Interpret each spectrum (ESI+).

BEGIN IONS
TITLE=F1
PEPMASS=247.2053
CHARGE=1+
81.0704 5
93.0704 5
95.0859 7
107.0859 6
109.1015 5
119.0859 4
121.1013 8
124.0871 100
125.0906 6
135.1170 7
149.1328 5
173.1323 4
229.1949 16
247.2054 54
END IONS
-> The ion is C17H27O+. Retention 419 s.

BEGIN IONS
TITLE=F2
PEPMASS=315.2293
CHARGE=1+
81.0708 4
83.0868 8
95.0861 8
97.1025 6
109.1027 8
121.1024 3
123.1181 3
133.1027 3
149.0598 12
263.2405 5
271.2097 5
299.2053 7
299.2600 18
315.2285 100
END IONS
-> Low-mass fragments fit 121.1024 C9H13+, 95.0861 C7H11+, 81.0708 C6H9+. Retention 420 s.

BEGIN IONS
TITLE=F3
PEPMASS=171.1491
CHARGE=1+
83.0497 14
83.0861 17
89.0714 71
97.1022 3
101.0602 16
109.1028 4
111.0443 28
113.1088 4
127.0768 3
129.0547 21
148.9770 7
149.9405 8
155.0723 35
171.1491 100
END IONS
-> Ion C9H19N2O+, likely [M+H]+ of C9H18N2O; structure open. Retention 421 s.

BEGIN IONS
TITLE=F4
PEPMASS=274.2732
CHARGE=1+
81.0710 3 C6H9+
85.1016 13 C6H13+
88.0768 5
89.0602 34
95.0869 8
106.0875 3
107.0706 30
109.1024 2 C8H13+
121.1025 2 C9H13+
145.1028 2
181.1213 5
257.1923 2
257.2301 8
274.2737 100 C16H36NO2+ precursor
END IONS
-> Best ion formula, uncertain: C16H36NO2+. Retention 421 s.

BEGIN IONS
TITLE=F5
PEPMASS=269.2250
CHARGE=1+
81.0704 66 C6H9+
83.0861 64 C6H11+
85.0653 30
95.0860 100 C7H11+
97.1016 56 C7H13+
109.1015 59 C8H13+
123.1169 36 C9H15+
159.1168 43 C12H15+
173.1324 38 C13H17+ (loss of C7H12)
185.1326 29 C14H17+ (loss of C6H12)
199.1511 32
211.1478 29
253.1990 52
269.2276 40 C20H29+ precursor
END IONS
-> Best ion formula, uncertain: C20H29+. Another ion of the same compound would help confirm this. Retention 422 s.

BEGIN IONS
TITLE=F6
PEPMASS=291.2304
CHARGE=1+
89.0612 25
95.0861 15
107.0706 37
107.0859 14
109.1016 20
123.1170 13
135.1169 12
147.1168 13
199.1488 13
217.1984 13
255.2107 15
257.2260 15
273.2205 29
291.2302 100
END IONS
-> Precursor loses H2O to 273.2205, 2 H2O to 255.2107. Low-mass fragments fit 147.1168 C11H15+, 135.1169 C10H15+, 123.1170 C9H15+, 109.1016 C8H13+, 107.0859 C8H11+, 95.0861 C7H11+. Retention 425 s.

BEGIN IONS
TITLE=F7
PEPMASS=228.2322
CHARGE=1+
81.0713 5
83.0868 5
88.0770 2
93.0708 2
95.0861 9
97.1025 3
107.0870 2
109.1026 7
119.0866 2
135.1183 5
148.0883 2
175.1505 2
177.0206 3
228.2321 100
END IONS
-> Best ion formula, uncertain: C14H30NO+. Retention 425 s.

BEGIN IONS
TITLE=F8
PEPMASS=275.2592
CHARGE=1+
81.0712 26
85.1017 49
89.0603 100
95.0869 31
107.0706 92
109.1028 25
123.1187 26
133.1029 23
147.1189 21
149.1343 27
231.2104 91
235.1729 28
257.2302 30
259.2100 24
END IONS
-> Best ion formula, uncertain: C16H35O3+. This scan alone may not settle the call. Retention 427 s.

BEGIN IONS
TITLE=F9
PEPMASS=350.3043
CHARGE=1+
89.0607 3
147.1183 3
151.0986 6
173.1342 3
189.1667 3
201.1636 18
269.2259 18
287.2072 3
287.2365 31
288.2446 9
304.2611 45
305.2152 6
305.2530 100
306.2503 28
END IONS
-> Best ion formula, uncertain: C22H40NO2+. This scan alone may not settle the call. Retention 429 s.

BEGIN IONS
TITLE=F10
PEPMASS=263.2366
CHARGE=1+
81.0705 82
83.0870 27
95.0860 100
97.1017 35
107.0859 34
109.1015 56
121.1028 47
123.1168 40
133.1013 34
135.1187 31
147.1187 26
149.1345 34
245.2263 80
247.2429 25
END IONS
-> Precursor loses H2O to 245.2263. Formula candidates: C18H31O+ (54% of fragment height). Assuming C18H31O+: assigned ions: 245.2263 C18H29+, 133.1013 C10H13+, 123.1168 C9H15+, 109.1015 C8H13+, 107.0859 C8H11+, 97.1017 C7H13+, 95.0860 C7H11+, 81.0705 C6H9+. Retention 432 s.

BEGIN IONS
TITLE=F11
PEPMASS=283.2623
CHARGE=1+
81.0705 76 C6H9+
83.0861 76 C6H11+
85.1018 48 C6H13+
93.0704 37 C7H9+
95.0860 100 C7H11+
97.1016 81 C7H13+
107.0859 41 C8H11+
109.1014 70 C8H13+
121.1029 60
135.1169 63 C10H15+
149.1325 56 C11H17+
163.1481 41
247.2421 52 C18H31+ (loss of 2 H2O)
265.2524 35
END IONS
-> Ion C18H35O2+, likely [M+H]+ of C18H34O2; structure open. Retention 433 s.

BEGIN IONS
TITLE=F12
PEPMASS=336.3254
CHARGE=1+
81.0705 69 C6H9+
83.0861 54 C6H11+
95.0860 100 C7H11+
97.1017 40 C7H13+
107.0867 18 C8H11+
109.1027 58
111.1182 22 C8H15+
121.1027 24
123.1185 27
135.1184 24
149.1342 22
291.2359 21
301.2888 40
319.3049 47
END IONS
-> Best ion formula, uncertain: C22H42NO+. This scan alone may not settle the call. Retention 436 s.

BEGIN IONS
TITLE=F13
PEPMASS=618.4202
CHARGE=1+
85.1027 34
87.0451 11 C4H7O2+
89.0611 100
121.0662 39 C8H9O+
133.0860 62 C6H13O3+
165.0935 32
177.1145 11
205.1087 11 C9H17O5+
247.2068 50 C17H27O+
248.2124 12
291.2318 58 C19H31O2+
327.2342 17 C22H31O2+
447.2669 16
573.4104 11
END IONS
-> Ion C32H60NO10+, likely [M+NH4]+ of C32H56O10; structure open. This scan alone may not settle the call. Retention 438 s.

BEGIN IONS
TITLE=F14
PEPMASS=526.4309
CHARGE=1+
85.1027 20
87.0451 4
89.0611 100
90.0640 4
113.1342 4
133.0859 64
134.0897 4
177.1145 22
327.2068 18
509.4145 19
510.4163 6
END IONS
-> The ion is C27H60NO8+. This scan alone may not settle the call. Retention 442 s.

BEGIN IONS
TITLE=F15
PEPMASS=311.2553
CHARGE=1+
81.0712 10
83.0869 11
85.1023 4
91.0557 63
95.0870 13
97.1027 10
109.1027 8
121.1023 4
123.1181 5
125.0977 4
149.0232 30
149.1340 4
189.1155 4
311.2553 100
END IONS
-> Not annotated. Retention 444 s.

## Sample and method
Organism: Homo sapiens
Acquired on: Q Exactive
Preparation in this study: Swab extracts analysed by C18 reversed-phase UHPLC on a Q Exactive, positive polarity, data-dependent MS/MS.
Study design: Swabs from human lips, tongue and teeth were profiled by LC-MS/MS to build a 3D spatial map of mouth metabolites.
Method: C18 RP-UHPLC, Q Exactive, positive mode
Material: mouth swab
Dataset: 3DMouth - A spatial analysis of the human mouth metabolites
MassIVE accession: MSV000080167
